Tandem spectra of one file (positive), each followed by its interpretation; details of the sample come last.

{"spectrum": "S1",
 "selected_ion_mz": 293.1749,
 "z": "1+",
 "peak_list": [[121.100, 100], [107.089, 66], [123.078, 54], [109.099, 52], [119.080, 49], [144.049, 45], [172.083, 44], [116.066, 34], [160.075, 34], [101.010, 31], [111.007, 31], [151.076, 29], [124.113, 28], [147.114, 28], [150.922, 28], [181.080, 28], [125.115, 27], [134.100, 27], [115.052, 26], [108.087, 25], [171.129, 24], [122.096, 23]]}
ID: Best ion formula, uncertain: C17H25O4+. Much of the strong signal is not assigned to this ion. Observed at 31.5 min.

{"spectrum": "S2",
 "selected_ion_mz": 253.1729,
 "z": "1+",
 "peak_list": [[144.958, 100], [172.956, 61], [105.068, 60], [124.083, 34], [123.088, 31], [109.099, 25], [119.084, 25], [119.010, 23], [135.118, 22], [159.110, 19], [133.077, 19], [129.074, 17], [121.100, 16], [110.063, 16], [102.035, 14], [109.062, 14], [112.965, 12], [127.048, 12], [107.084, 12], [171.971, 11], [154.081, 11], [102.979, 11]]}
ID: Unassigned. Observed at 31.6 min.

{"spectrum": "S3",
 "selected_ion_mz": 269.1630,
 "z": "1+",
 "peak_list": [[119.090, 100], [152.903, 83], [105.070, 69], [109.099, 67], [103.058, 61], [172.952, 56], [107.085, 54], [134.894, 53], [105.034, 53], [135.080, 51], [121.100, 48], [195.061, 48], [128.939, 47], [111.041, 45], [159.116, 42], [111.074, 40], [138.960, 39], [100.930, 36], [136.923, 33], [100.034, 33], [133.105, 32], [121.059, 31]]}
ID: Low-mass fragments fit 135.080 C9H11O+, 107.085 C8H11+, 105.070 C8H9+. Observed at 31.7 min.

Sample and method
Listed for the study as a whole: rat, mouse
Acquired on: 6530 QTOF/MS
Preparation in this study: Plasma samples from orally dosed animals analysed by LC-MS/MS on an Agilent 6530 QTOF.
Material: plasma
Time: 4 h
Project: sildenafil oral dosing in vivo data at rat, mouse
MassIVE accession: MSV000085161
